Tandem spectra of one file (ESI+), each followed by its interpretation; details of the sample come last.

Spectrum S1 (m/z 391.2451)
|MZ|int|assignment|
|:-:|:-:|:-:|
|391.2445|100|precursor|
|235.1304|47|C12H20NaO3+|
|179.1040|15|C9H16NaO2+|
|149.0231|13|C8H5O3+|
|293.1726|12|C15H26NaO4+|
|360.2955|5||
|89.0595|5||
|253.1407|5|C12H22NaO4+|
|264.2703|4||
Annotation: Best ion formula, uncertain: C21H36NaO5+. (p = 0.76). tR 7.5 min.

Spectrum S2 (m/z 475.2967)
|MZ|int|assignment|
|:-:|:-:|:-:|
|363.1718|100|C20H28O4P+|
|251.0466|73|C12H12O4P+|
|307.1092|70|C16H20O4P+|
|57.0703|20|C4H9+|
|419.2333|13|C24H36O4P+|
Annotation: [M+H]+ of C28H43O4P; best candidate, uncertain: bis(2,4-ditert-butylphenyl) hydrogen phosphate, CC(C)(C)c1ccc(OP(=O)(O)Oc2ccc(C(C)(C)C)cc2C(C)(C)C)c(C(C)(C)C)c1. Class: Organic phosphoric acids and derivatives. (p = 0.59). tR 7.6 min.
Structure candidates for C28H43O4P [M+H]+, most likely first: 0.59 bis(2,4-ditert-butylphenyl) hydrogen phosphate, CC(C)(C)c1ccc(OP(=O)(O)Oc2ccc(C(C)(C)C)cc2C(C)(C)C)c(C(C)(C)C)c1; 0.41 none of these

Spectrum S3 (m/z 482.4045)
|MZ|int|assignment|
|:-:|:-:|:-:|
|89.0597|100||
|133.0858|56||
|283.1749|27|C12H27O7+|
|71.0857|25|C5H11+|
|57.0703|24|C4H9+|
|177.1121|16||
|85.1011|14|C6H13+|
|465.3787|8|C25H53O7+|
|239.1491|5|C10H23O6+|
|195.1223|4|C8H19O5+|
Annotation: C25H56NO7+; most likely C25H52O7 as [M+NH4]+. No structure assigned. Class: Organooxygen compounds. (p = 0.89). tR 7.4 min.
Structure candidates for C25H52O7 [M+NH4]+, most likely first: 0.28 CCCCCCCCCCCCCOCCOCCOCCOCCOCCOCCO; 0.06 CCCCCCCCCCCC(C)OCCOCCOCCOCCOCCOCCO (in silico); 0.66 none of these

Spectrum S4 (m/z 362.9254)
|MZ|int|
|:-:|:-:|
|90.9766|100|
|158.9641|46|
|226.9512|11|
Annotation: Reads as salt cluster ion (C5H5O10Na6+). (p = 0.94). tR 7.5 min.

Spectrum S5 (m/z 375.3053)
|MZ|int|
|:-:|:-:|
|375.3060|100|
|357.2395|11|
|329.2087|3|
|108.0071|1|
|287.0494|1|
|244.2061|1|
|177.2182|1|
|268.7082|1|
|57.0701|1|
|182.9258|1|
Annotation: Best ion formula, uncertain: C28H39+. This scan alone may not settle the call. tR 7.6 min.

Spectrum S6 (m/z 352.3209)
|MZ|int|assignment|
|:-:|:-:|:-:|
|95.0854|100|C7H11+|
|81.0700|100|C6H9+|
|335.2940|91|C22H39O2+|
|109.1011|58|C8H13+|
|67.0545|52|C5H7+|
|123.1167|32|C9H15+|
|69.0702|27|C5H9+|
|83.0856|26|C6H11+|
|57.0703|20|C4H9+|
|71.0858|18|C5H11+|
|97.1010|17|C7H13+|
|121.1010|16|C9H13+|
|137.1324|16|C10H17+|
|55.0547|15|C4H7+|
|317.2816|15||
|141.1270|13|C9H17O+|
|352.3230|12|precursor|
|135.1165|11|C10H15+|
|107.0852|11|C8H11+|
|93.0699|10|C7H9+|
|119.0854|8|C9H11+|
|149.1323|8|C11H17+|
|163.1477|7|C12H19+|
|151.1480|7|C11H19+|
|173.1320|7|C13H17+|
|161.1321|6|C12H17+|
|179.1423|6|C12H19O+|
|153.1274|5|C10H17O+|
Annotation: Tentatively the lipid FA 22:3 (C22H38O2, [M+NH4]+). (p = 0.51). tR 7.6 min.

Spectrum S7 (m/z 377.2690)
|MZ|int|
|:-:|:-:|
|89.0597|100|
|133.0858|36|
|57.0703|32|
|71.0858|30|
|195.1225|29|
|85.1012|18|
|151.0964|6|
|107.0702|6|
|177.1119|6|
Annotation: Fragments with one fitting formula: 151.0964 C6H15O4+, 133.0858 C6H13O3+, 107.0702 C4H11O3+, 89.0597 C4H9O2+, 85.1012 C6H13+, 71.0858 C5H11+, 57.0703 C4H9+. No confident formula. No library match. tR 7.4 min.

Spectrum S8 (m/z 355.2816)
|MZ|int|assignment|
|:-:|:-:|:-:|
|57.0703|100|C4H9+|
|156.1383|79||
|355.2821|59|precursor|
|100.0757|11||
Annotation: [M+Na]+ of C19H40O4; a weak lead is 2-[2-(2-tridecoxyethoxy)ethoxy]ethanol, CCCCCCCCCCCCCOCCOCCOCCO or something close to it. Class: Organooxygen compounds. Another ion of the same compound would help confirm this. (p = 0.59). tR 7.7 min.

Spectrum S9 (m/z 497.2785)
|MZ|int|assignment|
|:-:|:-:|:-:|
|497.2781|100|precursor|
|441.2155|24|C24H35NaO4P+|
|90.8798|5||
|103.1264|5||
|269.0685|5||
|52.9864|5||
|63.9621|5||
|68.0225|4||
Annotation: [M+Na]+ of C28H43O4P; best candidate, uncertain: bis(2,4-ditert-butylphenyl) hydrogen phosphate, CC(C)(C)c1ccc(OP(=O)(O)Oc2ccc(C(C)(C)C)cc2C(C)(C)C)c(C(C)(C)C)c1. Class: Organic phosphoric acids and derivatives. Another ion of the same compound would help confirm this. (p = 0.54). tR 7.6 min.

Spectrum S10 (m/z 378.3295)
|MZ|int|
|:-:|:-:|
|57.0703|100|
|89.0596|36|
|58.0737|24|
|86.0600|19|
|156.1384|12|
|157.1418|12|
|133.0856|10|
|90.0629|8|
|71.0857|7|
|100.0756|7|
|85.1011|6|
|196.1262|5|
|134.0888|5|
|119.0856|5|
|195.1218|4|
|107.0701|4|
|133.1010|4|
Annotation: [M+H]+ of C21H44O5; a weak lead is 2-[2-[2-(2-tridecoxyethoxy)ethoxy]ethoxy]ethanol, CCCCCCCCCCCCCOCCOCCOCCOCCO or something close to it. The selected precursor is its M+1 isotope peak. (p = 0.53). tR 7.6 min.

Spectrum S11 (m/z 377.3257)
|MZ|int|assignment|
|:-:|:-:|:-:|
|57.0703|100|C4H9+|
|89.0597|34||
|156.1382|19||
|133.0858|12||
|195.1228|8|C8H19O5+|
|71.0858|7|C5H11+|
|100.0756|7||
|85.1013|4|C6H13+|
Annotation: [M+H]+ of C21H44O5; a weak lead is 2-[2-[2-(2-tridecoxyethoxy)ethoxy]ethoxy]ethanol, CCCCCCCCCCCCCOCCOCCOCCOCCO or something close to it. (p = 0.55). tR 7.6 min.
Structure candidates for C21H44O5 [M+H]+, most likely first: 0.55 2-[2-[2-(2-tridecoxyethoxy)ethoxy]ethoxy]ethanol, CCCCCCCCCCCCCOCCOCCOCCOCCO; 0.45 none of these

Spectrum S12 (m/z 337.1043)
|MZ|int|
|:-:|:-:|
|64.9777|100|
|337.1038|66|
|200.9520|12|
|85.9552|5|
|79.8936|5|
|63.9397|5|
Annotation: Best ion formula, uncertain: C18H18NaO5+. This scan alone may not settle the call. Much of the strong signal is not assigned to this ion. tR 7.5 min.

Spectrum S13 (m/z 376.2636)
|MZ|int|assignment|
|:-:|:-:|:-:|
|86.0601|100|C4H8NO+|
|145.1010|90|C11H13+|
|119.0855|30|C9H11+|
|159.1167|25|C12H15+|
|376.2637|12|precursor|
|230.1539|9|C15H20NO+|
|117.0696|5|C9H9+|
Annotation: Best ion formula, uncertain: C26H34NO+. (p = 0.58). tR 7.4 min.

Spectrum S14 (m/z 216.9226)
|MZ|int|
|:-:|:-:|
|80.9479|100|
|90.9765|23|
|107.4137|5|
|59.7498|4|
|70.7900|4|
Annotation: Reads as salt cluster ion (C2O2ClF3Na3+). (p = 0.97). tR 7.6 min.

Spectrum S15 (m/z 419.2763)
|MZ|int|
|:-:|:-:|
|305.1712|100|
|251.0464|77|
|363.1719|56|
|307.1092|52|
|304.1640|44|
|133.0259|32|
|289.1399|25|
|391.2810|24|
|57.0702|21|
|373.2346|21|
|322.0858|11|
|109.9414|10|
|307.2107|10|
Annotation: Neutral losses: CO to 391.2810, C2H6O to 373.2346. Fragments with one fitting formula: 57.0702 C4H9+. No confident formula. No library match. tR 7.6 min.

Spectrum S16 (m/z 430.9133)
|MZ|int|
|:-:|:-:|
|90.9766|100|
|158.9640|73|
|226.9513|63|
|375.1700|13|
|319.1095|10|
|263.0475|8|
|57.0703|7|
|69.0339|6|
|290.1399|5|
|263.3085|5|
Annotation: Reads as salt cluster ion (C6H6O12Na7+). (p = 0.84). tR 7.4 min.

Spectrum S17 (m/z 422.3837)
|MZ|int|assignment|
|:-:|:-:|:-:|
|89.0597|100||
|133.0858|44||
|57.0703|31|C4H9+|
|71.0858|25|C5H11+|
|90.0630|21||
|85.1013|17|C6H13+|
|134.0889|16||
|239.1488|9||
|58.0737|7||
|240.1526|7||
|177.1116|7||
|72.0892|6||
|86.1045|6||
|107.0703|6|C4H11O3+|
|195.1226|5|C8H19O5+|
|151.0963|5|C6H15O4+|
Annotation: [M+NH4]+ of C23H48O5; a weak lead is 2-[2-[2-(2-pentadecoxyethoxy)ethoxy]ethoxy]ethanol, CCCCCCCCCCCCCCCOCCOCCOCCOCCO or something close to it. Class: Organooxygen compounds. (p = 0.60). tR 7.4 min.
Structure candidates for C23H48O5 [M+NH4]+, most likely first: 0.60 2-[2-[2-(2-pentadecoxyethoxy)ethoxy]ethoxy]ethanol, CCCCCCCCCCCCCCCOCCOCCOCCOCCO; 0.40 none of these

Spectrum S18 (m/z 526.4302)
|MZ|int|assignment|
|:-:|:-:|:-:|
|89.0597|100||
|133.0858|59||
|71.0858|25|C5H11+|
|57.0703|24|C4H9+|
|85.1013|15|C6H13+|
|177.1120|13||
|327.2013|11|C14H31O8+|
|73.0652|6|C4H9O+|
|467.2532|5||
|203.1648|4|C11H23O3+|
|350.0387|4||
|239.1465|4||
Annotation: [M+NH4]+ of C27H56O8; a weak lead is CCCCCCCCCCCCCOCCOCCOCCOCCOCCOCCOCCO or something close to it. Class: Organooxygen compounds. (p = 0.70). tR 7.5 min.
Structure candidates for C27H56O8 [M+NH4]+, most likely first: 0.70 CCCCCCCCCCCCCOCCOCCOCCOCCOCCOCCOCCO; 0.04 CC(C)CCCCCCCCCCOCCOCCOCCOCCOCCOCCOCCO; 0.26 none of these

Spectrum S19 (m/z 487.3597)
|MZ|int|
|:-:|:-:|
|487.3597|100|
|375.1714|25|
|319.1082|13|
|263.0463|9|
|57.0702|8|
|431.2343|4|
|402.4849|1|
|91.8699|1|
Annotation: Composition C25H52NaO7+; not identified further. Another ion of the same compound would help confirm this. tR 7.5 min.

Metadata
Source given for the study: environmental samples
Instrument: Q Exactive
Preparation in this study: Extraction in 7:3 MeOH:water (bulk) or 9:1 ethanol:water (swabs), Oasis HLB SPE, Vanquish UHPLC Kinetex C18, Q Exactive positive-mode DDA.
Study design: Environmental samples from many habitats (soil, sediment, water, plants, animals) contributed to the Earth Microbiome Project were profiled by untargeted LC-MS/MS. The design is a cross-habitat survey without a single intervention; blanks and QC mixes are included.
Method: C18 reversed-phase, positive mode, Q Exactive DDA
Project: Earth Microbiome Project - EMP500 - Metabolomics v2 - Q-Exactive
